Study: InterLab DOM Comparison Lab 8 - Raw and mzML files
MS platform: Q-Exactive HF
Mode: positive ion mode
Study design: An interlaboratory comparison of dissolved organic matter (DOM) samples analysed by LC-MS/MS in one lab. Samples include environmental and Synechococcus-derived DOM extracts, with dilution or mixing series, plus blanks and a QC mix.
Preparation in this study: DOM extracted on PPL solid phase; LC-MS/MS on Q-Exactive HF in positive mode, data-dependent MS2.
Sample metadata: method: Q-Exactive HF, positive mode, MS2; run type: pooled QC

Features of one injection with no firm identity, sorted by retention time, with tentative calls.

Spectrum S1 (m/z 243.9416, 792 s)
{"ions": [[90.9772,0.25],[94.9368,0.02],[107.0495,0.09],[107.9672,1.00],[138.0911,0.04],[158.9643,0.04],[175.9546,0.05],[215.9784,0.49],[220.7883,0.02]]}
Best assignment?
Reads as inorganic or metal-containing ion.

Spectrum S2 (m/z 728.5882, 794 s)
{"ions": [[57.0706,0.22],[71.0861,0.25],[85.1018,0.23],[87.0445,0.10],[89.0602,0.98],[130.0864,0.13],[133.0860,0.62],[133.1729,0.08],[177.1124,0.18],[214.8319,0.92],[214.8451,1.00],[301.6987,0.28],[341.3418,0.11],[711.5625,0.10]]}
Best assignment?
C38H82NO11+; most likely C38H78O11 as [M+NH4]+. No structure assigned. Likely class: Organooxygen compounds.
Possible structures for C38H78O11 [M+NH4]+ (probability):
CCCCCCCCCCCCCCCCCCOCCOCCOCCOCCOCCOCCOCCOCCOCCOCCO (0.45)
not listed (0.55)

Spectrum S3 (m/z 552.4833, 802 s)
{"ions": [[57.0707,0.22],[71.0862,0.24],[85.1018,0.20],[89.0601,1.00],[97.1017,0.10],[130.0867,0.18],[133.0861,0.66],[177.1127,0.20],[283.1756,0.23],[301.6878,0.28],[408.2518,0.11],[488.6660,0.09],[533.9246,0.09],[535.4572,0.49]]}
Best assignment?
Tentatively CCCCCCCCCCCCCCCCCCOCCOCCOCCOCCOCCOCCO or a related isomer (C30H62O7, [M+NH4]+). Likely class: Organooxygen compounds.
Possible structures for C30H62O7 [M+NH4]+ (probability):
CCCCCCCCCCCCCCCCCCOCCOCCOCCOCCOCCOCCO (0.62)
not listed (0.38)

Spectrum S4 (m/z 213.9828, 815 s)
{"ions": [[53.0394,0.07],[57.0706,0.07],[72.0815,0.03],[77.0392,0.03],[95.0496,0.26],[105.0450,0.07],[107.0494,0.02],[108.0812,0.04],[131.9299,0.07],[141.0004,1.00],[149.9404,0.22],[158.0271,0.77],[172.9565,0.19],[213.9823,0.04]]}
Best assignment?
Not annotated.

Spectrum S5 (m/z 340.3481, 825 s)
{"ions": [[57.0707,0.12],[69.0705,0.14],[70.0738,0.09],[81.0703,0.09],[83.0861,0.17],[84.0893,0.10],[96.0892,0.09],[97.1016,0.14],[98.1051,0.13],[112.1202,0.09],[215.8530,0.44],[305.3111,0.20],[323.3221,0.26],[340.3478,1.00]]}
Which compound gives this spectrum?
The ion is C22H44NO+. The selected precursor is its M+2 isotope peak.

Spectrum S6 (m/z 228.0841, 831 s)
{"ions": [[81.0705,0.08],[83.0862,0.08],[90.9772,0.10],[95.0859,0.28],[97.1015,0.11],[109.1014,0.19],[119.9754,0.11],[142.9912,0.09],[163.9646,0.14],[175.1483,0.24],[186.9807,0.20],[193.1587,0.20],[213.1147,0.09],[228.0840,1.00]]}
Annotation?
No confident match or formula.

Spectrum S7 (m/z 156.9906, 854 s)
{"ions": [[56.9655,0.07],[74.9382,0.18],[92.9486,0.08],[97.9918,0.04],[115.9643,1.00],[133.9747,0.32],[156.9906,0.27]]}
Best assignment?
Reads as inorganic or metal-containing ion.

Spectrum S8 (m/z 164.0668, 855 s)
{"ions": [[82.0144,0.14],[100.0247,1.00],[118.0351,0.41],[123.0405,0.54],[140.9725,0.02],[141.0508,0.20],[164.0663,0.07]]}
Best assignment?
Probably not a sample metabolite as such: magnesium adduct ion, MgC6H10N3O+.

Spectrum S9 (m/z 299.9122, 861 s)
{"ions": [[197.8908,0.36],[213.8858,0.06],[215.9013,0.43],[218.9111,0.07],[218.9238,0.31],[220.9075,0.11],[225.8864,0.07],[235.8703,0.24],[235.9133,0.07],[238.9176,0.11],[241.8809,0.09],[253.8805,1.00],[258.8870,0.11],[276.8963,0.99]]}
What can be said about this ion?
Reads as inorganic or metal-containing ion.

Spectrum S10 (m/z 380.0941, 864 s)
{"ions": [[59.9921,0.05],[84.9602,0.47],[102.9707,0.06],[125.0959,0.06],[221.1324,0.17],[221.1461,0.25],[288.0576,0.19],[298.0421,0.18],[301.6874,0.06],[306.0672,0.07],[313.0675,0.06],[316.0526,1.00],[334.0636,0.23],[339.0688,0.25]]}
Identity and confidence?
No confident match or formula.

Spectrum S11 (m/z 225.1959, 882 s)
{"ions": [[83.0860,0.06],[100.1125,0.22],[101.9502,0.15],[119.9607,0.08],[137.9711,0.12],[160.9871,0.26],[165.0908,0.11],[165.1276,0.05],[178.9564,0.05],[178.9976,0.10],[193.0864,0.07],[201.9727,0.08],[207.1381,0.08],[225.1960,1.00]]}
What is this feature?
Tentative composition C13H25N2O+.

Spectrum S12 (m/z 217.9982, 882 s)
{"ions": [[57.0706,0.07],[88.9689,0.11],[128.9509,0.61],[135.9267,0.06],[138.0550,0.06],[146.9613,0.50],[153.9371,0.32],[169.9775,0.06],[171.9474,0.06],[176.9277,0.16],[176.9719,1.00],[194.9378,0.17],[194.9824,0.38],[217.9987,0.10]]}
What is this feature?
Reads as inorganic or metal-containing ion.

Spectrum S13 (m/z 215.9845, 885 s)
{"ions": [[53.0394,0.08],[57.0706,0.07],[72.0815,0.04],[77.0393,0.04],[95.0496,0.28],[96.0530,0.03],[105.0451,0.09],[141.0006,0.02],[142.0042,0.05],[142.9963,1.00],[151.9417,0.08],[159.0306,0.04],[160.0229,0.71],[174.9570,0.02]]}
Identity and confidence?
Unassigned.

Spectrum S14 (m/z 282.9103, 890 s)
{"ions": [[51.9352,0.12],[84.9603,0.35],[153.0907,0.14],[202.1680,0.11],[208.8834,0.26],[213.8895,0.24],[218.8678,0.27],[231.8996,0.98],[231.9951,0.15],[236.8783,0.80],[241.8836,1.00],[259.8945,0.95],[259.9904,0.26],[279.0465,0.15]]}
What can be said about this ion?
Reads as inorganic or metal-containing ion.

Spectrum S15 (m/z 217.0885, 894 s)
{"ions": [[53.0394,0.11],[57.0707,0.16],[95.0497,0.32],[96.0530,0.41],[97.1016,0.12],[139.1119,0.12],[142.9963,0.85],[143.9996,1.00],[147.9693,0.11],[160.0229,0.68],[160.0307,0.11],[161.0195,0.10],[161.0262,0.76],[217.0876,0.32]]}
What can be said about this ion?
Probably not a sample metabolite as such: magnesium adduct ion, MgC4H16N3O4Na+.

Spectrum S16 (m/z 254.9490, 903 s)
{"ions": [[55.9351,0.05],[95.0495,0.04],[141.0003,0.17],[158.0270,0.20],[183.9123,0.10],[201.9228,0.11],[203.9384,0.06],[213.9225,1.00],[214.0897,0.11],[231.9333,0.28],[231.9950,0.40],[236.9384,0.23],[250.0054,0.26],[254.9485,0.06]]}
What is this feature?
Reads as inorganic or metal-containing ion.

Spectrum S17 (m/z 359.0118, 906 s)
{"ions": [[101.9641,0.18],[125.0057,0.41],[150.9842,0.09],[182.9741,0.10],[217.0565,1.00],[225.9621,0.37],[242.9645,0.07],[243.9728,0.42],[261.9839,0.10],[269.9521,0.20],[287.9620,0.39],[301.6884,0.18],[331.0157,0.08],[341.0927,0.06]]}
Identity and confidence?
Reads as inorganic or metal-containing ion.

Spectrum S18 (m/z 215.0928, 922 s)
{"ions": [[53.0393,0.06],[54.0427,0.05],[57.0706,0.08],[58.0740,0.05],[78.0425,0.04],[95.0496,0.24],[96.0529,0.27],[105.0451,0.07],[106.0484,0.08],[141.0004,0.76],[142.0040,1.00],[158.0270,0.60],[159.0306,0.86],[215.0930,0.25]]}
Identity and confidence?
Losses from the precursor: C4H8 to 159.0306.

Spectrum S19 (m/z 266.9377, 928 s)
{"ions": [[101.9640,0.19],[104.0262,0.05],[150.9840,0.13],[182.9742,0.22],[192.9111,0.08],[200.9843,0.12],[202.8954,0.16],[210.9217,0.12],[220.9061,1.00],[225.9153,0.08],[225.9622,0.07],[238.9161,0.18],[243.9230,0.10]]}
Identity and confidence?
Reads as inorganic or metal-containing ion.

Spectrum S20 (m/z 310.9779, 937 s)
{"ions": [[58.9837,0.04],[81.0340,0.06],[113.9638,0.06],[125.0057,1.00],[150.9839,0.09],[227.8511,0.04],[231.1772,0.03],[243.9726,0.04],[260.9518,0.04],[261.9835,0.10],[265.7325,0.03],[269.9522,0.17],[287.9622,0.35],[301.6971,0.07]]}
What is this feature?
Reads as inorganic or metal-containing ion.

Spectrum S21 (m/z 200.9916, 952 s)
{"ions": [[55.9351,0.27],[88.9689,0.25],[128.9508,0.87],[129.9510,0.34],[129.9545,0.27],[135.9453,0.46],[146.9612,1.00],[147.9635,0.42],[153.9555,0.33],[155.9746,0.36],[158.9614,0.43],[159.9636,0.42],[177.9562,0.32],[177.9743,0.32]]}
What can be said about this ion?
Reads as inorganic or metal-containing ion.

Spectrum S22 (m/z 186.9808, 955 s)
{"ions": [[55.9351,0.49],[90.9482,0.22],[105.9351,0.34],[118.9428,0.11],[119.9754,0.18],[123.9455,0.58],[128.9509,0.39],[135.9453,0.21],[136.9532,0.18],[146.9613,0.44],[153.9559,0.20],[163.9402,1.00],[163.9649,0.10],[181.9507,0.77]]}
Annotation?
Reads as inorganic or metal-containing ion.

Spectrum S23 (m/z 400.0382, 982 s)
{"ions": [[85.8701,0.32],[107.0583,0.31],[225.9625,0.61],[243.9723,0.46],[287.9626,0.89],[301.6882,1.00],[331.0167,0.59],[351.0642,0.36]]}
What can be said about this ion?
Reads as inorganic or metal-containing ion.

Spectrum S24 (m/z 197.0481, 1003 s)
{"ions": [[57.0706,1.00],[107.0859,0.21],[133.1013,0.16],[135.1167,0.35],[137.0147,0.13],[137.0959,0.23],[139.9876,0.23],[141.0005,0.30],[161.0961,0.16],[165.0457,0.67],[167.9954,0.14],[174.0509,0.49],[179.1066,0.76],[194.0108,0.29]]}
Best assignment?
No annotation.

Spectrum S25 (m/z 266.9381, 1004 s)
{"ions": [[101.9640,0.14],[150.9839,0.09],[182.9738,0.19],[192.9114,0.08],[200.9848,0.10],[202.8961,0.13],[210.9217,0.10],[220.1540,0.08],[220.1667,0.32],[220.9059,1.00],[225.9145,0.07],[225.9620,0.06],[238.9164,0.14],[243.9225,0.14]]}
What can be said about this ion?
Reads as inorganic or metal-containing ion.
